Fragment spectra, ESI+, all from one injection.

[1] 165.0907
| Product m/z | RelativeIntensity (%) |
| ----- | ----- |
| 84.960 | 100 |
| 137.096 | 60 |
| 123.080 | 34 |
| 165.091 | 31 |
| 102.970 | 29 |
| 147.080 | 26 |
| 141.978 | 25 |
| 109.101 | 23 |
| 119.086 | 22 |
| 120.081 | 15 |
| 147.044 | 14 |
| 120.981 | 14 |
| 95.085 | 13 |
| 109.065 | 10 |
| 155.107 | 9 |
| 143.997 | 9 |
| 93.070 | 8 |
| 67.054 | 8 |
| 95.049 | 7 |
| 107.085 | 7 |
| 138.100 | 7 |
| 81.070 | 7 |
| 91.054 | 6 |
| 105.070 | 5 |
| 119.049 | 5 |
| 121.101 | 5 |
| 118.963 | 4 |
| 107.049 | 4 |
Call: Losses from the precursor: H2O to 147.080, CO to 137.096, CH2O2 to 119.086. By mass alone: 120.081 C8H10N+, 119.086 C9H11+, 109.101 C8H13+, 91.054 C7H7+, 81.070 C6H9+, 67.054 C5H7+. It comes off at 1.3 min.

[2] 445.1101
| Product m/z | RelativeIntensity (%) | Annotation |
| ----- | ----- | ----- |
| 445.109 | 100 | precursor |
| 265.142 | 10 |  |
| 173.021 | 7 | C8H6NaO3+ |
| 139.039 | 7 | C7H7O3+ |
| 174.027 | 4 |  |
| 266.150 | 4 |  |
| 123.045 | 2 | C7H7O2+ |
| 173.134 | 2 |  |
| 175.076 | 2 | C11H11O2+ |
| 161.022 | 2 |  |
| 206.057 | 2 |  |
| 181.052 | 1 |  |
| 247.135 | 1 | C15H19O3+ |
| 203.107 | 1 | C13H15O2+ |
| 248.140 | 1 |  |
| 207.059 | 1 |  |
| 153.056 | 1 |  |
| 201.129 | 1 | C14H17O+ |
| 183.118 | 1 | C14H15+ |
| 150.924 | 1 |  |
| 56.016 | 1 |  |
| 55.990 | 1 |  |
Call: The ion is C20H22NaO10+. Class: Flavonoids. A better scan would help confirm this. It comes off at 1.3 min.

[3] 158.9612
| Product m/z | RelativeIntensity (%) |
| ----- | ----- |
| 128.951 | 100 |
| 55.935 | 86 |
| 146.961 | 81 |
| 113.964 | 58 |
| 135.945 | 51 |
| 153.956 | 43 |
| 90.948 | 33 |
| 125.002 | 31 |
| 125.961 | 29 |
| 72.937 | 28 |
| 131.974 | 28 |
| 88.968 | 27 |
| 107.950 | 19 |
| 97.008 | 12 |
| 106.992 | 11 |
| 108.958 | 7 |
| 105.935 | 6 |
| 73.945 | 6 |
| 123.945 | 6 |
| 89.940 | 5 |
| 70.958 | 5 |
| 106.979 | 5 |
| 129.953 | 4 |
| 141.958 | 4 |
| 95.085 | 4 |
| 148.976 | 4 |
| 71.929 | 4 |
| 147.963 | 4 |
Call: Reads as inorganic or metal-containing ion. It comes off at 1.3 min.

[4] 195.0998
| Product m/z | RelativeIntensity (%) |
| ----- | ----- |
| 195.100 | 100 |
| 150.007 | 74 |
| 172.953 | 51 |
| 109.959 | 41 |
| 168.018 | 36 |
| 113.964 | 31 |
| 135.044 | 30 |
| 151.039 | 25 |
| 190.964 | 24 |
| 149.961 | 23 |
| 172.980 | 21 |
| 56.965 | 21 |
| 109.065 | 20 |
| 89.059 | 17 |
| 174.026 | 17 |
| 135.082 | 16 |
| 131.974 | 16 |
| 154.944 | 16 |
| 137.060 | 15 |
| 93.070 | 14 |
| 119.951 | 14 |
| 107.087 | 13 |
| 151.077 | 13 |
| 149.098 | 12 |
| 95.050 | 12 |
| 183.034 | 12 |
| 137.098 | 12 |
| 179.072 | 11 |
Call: The ion is C11H15O3+. A better scan would help confirm this. Much of the strong signal is not assigned to this ion. It comes off at 1.3 min.

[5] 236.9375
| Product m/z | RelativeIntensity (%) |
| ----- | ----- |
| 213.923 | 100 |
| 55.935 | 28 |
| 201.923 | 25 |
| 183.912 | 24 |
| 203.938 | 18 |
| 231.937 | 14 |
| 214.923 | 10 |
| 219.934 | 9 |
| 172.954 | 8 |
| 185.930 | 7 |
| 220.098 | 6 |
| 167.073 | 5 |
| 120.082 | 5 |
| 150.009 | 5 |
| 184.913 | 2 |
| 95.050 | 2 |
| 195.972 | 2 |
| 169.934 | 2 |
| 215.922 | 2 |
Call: Reads as inorganic or metal-containing ion. It comes off at 1.3 min.

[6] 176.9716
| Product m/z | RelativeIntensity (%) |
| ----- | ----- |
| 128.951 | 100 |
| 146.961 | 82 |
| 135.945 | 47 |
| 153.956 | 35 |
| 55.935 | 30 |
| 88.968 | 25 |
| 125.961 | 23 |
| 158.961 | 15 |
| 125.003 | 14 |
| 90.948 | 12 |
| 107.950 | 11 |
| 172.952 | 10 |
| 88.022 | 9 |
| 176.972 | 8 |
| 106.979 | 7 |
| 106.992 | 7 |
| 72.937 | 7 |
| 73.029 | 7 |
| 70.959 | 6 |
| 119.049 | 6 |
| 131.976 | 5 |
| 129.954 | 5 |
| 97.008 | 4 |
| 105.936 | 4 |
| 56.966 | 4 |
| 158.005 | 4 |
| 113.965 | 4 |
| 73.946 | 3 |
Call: Reads as inorganic or metal-containing ion. It comes off at 1.4 min.

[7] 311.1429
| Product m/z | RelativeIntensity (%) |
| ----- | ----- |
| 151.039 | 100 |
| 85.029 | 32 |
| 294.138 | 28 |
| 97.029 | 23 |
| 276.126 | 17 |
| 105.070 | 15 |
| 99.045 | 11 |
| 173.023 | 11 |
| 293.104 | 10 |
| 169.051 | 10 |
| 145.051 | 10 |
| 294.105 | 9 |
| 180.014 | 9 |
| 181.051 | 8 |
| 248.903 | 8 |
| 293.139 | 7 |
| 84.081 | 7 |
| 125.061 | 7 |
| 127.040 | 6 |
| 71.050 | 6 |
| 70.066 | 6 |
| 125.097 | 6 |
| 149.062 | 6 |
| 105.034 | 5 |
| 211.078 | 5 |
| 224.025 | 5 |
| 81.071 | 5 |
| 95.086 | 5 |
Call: By mass alone: 125.061 C7H9O2+, 105.070 C8H9+, 85.029 C4H5O2+, 84.081 C5H10N+, 81.071 C6H9+, 70.066 C4H8N+. It comes off at 1.4 min.

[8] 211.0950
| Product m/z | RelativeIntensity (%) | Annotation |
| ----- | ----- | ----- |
| 167.070 | 100 | C9H11O3+ |
| 110.060 | 51 |  |
| 193.135 | 34 |  |
| 193.088 | 31 |  |
| 151.075 | 30 | C9H11O2+ |
| 109.065 | 28 | C7H9O+ |
| 211.097 | 25 | precursor |
| 123.080 | 22 |  |
| 153.091 | 21 | C9H13O2+ |
| 149.060 | 21 | C9H9O2+ |
| 135.081 | 20 |  |
| 95.049 | 18 | C6H7O+ |
| 93.071 | 18 | C7H9+ |
| 95.086 | 17 | C7H11+ |
| 151.041 | 17 |  |
| 149.097 | 17 |  |
| 107.087 | 17 | C8H11+ |
| 169.051 | 16 |  |
| 165.093 | 16 |  |
| 195.104 | 15 |  |
| 99.045 | 15 | C5H7O2+ |
| 123.045 | 15 | C7H7O2+ |
| 137.062 | 14 |  |
| 56.966 | 12 |  |
| 116.967 | 12 |  |
| 111.045 | 12 | C6H7O2+ |
| 142.051 | 11 |  |
| 181.089 | 11 |  |
Call: Ion formula probably C11H15O4+. It comes off at 1.4 min.

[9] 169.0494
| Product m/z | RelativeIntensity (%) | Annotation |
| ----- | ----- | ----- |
| 141.055 | 100 | C7H9O3+ |
| 169.049 | 58 | precursor |
| 109.028 | 36 | C6H5O2+ |
| 126.031 | 21 |  |
| 109.065 | 15 |  |
| 142.058 | 10 |  |
| 111.044 | 10 | C6H7O2+ |
| 154.026 | 7 |  |
| 81.033 | 6 | C5H5O+ |
| 123.080 | 5 |  |
| 151.075 | 5 |  |
| 111.007 | 4 |  |
| 95.049 | 3 |  |
| 110.032 | 3 |  |
| 155.034 | 3 |  |
| 68.997 | 2 |  |
Call: Ion C8H9O4+, likely [M+H]+ of C8H8O4; structure open. It comes off at 1.4 min.
Ranked candidates for C8H8O4 [M+H]+: 2,6-Dimethoxyquinone, COC1=CC(=O)C=C(OC)C1=O: 0.30; 2,5-Dimethoxy-1,4-benzoquinone, COC1=CC(=O)C(OC)=CC1=O: 0.17; 4,5-dimethoxycyclohexa-3,5-diene-1,2-dione, COC1=CC(=O)C(=O)C=C1OC: 0.09; 3,5-dimethoxycyclohexa-3,5-diene-1,2-dione, COC1=CC(=O)C(=O)C(OC)=C1: 0.05; other: 0.39

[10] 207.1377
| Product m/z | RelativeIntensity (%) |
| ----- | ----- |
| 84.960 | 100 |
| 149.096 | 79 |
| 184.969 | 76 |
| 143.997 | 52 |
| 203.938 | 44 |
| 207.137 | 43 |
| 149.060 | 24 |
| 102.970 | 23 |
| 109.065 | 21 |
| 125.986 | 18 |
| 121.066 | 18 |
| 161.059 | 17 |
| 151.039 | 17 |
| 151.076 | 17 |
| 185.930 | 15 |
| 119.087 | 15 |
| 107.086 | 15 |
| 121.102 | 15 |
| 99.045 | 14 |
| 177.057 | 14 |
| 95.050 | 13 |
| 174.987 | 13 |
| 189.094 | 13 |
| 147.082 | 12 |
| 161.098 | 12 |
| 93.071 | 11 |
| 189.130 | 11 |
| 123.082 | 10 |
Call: Ion C13H19O2+, likely [M+H]+ of C13H18O2; structure open. Much of the strong signal is not assigned to this ion. It comes off at 1.4 min.

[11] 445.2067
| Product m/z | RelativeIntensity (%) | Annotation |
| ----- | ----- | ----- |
| 265.143 | 100 | C15H21O4+ |
| 247.132 | 41 | C15H19O3+ |
| 266.150 | 19 |  |
| 175.075 | 19 | C11H11O2+ |
| 203.110 | 19 |  |
| 135.080 | 17 |  |
| 229.125 | 14 |  |
| 187.114 | 13 |  |
| 201.130 | 12 |  |
| 95.050 | 12 | C6H7O+ |
| 175.114 | 12 |  |
| 217.125 | 12 |  |
| 165.093 | 11 |  |
| 181.052 | 10 |  |
| 161.098 | 9 |  |
| 119.087 | 9 | C9H11+ |
| 159.118 | 8 |  |
| 211.114 | 8 |  |
| 265.117 | 5 |  |
| 111.045 | 5 | C6H7O2+ |
| 85.029 | 5 | C4H5O2+ |
| 199.114 | 5 | C14H15O+ |
| 173.098 | 5 |  |
| 105.071 | 4 | C8H9+ |
| 147.081 | 4 | C10H11O+ |
| 248.139 | 4 |  |
| 173.134 | 4 |  |
| 159.081 | 4 | C11H11O+ |
Call: Ion C21H33O10+, likely [M+H]+ of C21H32O10; structure open. Class: Prenol lipids. A better scan would help confirm this. It comes off at 1.4 min.
Ranked candidates for C21H32O10 [M+H]+: dihydrophaseic acid 4-O-glucoside, CC(C=CC1(O)C2(C)COC1(C)CC(OC1OC(CO)C(O)C(O)C1O)C2)=CC(=O)O: 0.42; CC1C2(OC3OC(CO)C(O)C(O)C3O)CC34CC(=O)OC3(CC(O)C4C)C1(C)CO2: 0.04; other: 0.54

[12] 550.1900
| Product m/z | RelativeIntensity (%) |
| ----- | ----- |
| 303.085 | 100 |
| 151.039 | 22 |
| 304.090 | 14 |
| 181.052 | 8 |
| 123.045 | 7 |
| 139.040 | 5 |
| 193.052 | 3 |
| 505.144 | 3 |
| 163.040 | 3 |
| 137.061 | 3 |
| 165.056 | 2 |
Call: Ranked ion formulas (unconfirmed): C26H32NO12+, score 0.30. It comes off at 1.4 min.

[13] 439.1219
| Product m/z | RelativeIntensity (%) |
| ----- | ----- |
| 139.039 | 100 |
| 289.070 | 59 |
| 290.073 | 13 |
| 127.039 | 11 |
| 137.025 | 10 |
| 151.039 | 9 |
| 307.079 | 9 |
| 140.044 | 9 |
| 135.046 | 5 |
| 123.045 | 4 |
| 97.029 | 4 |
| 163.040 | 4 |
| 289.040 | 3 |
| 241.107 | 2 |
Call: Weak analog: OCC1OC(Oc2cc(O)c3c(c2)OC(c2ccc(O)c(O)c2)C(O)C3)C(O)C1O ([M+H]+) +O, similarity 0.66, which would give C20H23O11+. It comes off at 1.4 min.

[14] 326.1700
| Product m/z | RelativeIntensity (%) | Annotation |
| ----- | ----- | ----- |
| 280.165 | 100 | C14H22N3O3+ |
| 326.169 | 94 | precursor |
| 244.973 | 22 |  |
| 281.170 | 21 |  |
| 263.904 | 19 |  |
| 110.072 | 14 |  |
| 181.052 | 13 |  |
| 309.134 | 5 |  |
| 226.966 | 4 |  |
| 285.980 | 4 |  |
| 169.051 | 4 |  |
| 86.097 | 4 |  |
| 70.066 | 4 |  |
| 99.045 | 4 |  |
| 116.072 | 4 |  |
| 161.097 | 3 |  |
| 113.060 | 3 |  |
| 107.086 | 3 |  |
| 97.029 | 3 |  |
| 163.114 | 3 |  |
| 95.086 | 3 |  |
| 85.029 | 3 |  |
| 265.157 | 3 |  |
| 139.076 | 3 |  |
| 183.104 | 3 |  |
| 253.156 | 3 |  |
| 84.081 | 3 |  |
| 141.067 | 3 |  |
Call: Ion formula probably C15H24N3O5+. A better scan would help confirm this. It comes off at 1.4 min.

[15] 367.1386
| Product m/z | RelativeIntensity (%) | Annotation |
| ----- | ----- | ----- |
| 187.133 | 100 | C10H19O3+ |
| 367.142 | 80 | precursor |
| 81.070 | 41 | C6H9+ |
| 151.112 | 36 | C10H15O+ |
| 169.122 | 34 | C10H17O2+ |
| 231.102 | 26 | C14H15O3+ |
| 157.123 | 25 | C9H17O2+ |
| 219.105 | 22 |  |
| 167.072 | 20 |  |
| 107.087 | 18 | C8H11+ |
| 123.118 | 18 | C9H15+ |
| 109.102 | 17 | C8H13+ |
| 187.078 | 16 |  |
| 204.081 | 15 |  |
| 188.138 | 12 |  |
| 141.067 | 12 |  |
| 344.977 | 11 |  |
| 71.050 | 11 | C4H7O+ |
| 85.028 | 10 | C4H5O2+ |
| 285.115 | 7 | C17H17O4+ |
| 249.114 | 7 | C14H17O4+ |
| 331.120 | 6 | C18H19O6+ |
| 185.044 | 6 | C8H9O5+ |
| 95.050 | 6 | C6H7O+ |
| 123.056 | 5 |  |
| 205.050 | 5 | C11H9O4+ |
| 313.111 | 5 |  |
| 116.071 | 5 |  |
Call: Ion C18H23O8+, likely [M+H]+ of C18H22O8; structure open. A better scan would help confirm this. It comes off at 1.4 min.

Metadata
Sample origin: Homo sapiens
MS platform: Q Exactive
Preparation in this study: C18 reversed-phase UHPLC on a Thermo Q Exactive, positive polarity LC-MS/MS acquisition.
Material: feces
Method: C18 RP-UHPLC, positive mode, Q Exactive
Data set: ONR HumanStudy
Repository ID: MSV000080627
